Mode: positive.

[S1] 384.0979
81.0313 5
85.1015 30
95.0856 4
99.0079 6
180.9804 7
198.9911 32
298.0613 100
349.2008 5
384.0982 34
Tentatively bezafibrate, CC(C)(Oc1ccc(CCNC(=O)c2ccc(Cl)cc2)cc1)C(=O)O (C19H20ClNO4, [M+Na]+). Likely class: Benzene and substituted derivatives. Estimated probability 0.61. Observed at 526 s.
Peak assignments: 81.0313 = C3H6NaO+ | 85.1015 = C6H13+ | 95.0856 = C7H11+ | 99.0079 = C4H3O3+ | 298.0613 = C15H14ClNNaO2+ (C4H6O2 lost) | 384.0982 = C19H20ClNNaO4+ (precursor)
Structure candidates for C19H20ClNO4 [M+Na]+, most likely first: bezafibrate, CC(C)(Oc1ccc(CCNC(=O)c2ccc(Cl)cc2)cc1)C(=O)O: 61% | 2-[4-[2-[(4-chlorobenzoyl)amino]ethyl]phenoxy]butanoic acid, CCC(Oc1ccc(CCNC(=O)c2ccc(Cl)cc2)cc1)C(=O)O: 3% | something else: 36%

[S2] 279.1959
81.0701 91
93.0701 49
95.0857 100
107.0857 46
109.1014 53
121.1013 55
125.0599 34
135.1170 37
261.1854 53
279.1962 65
The ion is C17H27O3+. This scan alone may not settle the call. Estimated probability 0.94. Observed at 558 s.
Peak assignments: 81.0701 = C6H9+ (C11H18O3 lost) | 93.0701 = C7H9+ (C10H18O3 lost) | 95.0857 = C7H11+ (C10H16O3 lost) | 107.0857 = C8H11+ (C9H16O3 lost) | 109.1014 = C8H13+ (C9H14O3 lost) | 121.1013 = C9H13+ (C8H14O3 lost) | 125.0599 = C7H9O2+ (C10H18O lost) | 135.1170 = C10H15+ (C7H12O3 lost) | 261.1854 = C17H25O2+ (H2O lost) | 279.1962 = C17H27O3+ (precursor)

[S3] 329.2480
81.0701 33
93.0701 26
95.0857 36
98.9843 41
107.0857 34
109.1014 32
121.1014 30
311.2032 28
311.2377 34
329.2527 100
Losses from the precursor: H2O to 311.2377. Fragments with one fitting formula: 121.1014 C9H13+, 109.1014 C8H13+, 107.0857 C8H11+, 95.0857 C7H11+, 93.0701 C7H9+, 81.0701 C6H9+. Observed at 574 s.

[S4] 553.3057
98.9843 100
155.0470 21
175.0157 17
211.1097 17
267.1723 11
Tentative formulas, best first: C31H47NaO5P+, score 0.08. Observed at 614 s.

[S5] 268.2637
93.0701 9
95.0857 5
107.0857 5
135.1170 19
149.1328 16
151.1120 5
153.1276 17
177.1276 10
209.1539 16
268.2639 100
Tentative composition C17H34NO+. Estimated probability 0.66. Observed at 584 s.
Peak assignments: 93.0701 = C7H9+ (C10H25NO lost) | 95.0857 = C7H11+ (C10H23NO lost) | 107.0857 = C8H11+ (C9H23NO lost) | 135.1170 = C10H15+ (C7H19NO lost) | 153.1276 = C10H17O+ (C7H17N lost) | 268.2639 = C17H34NO+ (precursor)

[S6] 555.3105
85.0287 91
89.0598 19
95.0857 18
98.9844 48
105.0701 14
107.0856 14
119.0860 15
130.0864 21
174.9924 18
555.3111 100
Fragments with one fitting formula: 130.0864 C6H12NO2+, 119.0860 C9H11+, 107.0856 C8H11+, 105.0701 C8H9+, 95.0857 C7H11+, 89.0598 C4H9O2+, 85.0287 C4H5O2+. Possible markers: 89.0598 (polyethylene glycol unit). Observed at 559 s.

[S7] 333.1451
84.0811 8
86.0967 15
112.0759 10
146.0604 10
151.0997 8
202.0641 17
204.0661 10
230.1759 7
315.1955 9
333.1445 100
Fragments with one fitting formula: 112.0759 C6H10NO+, 86.0967 C5H12N+, 84.0811 C5H10N+. Possible markers: 86.0967 (leucine or isoleucine immonium), 84.0811 (lysine or pipecolate immonium). Observed at 529 s.

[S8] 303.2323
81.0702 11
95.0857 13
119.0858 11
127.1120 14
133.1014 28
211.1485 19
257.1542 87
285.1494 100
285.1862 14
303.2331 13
The ion is C20H31O2+. Much of the strong signal is not assigned to this ion. Observed at 541 s.

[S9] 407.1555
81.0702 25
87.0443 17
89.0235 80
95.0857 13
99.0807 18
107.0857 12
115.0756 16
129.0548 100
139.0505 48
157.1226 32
Tentative composition C17H27O11+. Estimated probability 0.56. Observed at 551 s.
Peak assignments: 81.0702 = C6H9+ | 87.0443 = C4H7O2+ | 89.0235 = C3H5O3+ | 95.0857 = C7H11+ | 99.0807 = C6H11O+ | 107.0857 = C8H11+ | 115.0756 = C6H11O2+ | 129.0548 = C6H9O3+ | 157.1226 = C9H17O2+
Structure candidates for C17H26O11 [M+H]+, most likely first: C=CCOC(=O)OCCOCCOC(=O)OCCOCCOC(=O)OCC=C (in silico): 12% | something else: 88%

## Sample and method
Source given for the study: environmental samples
Instrument: Q Exactive
Preparation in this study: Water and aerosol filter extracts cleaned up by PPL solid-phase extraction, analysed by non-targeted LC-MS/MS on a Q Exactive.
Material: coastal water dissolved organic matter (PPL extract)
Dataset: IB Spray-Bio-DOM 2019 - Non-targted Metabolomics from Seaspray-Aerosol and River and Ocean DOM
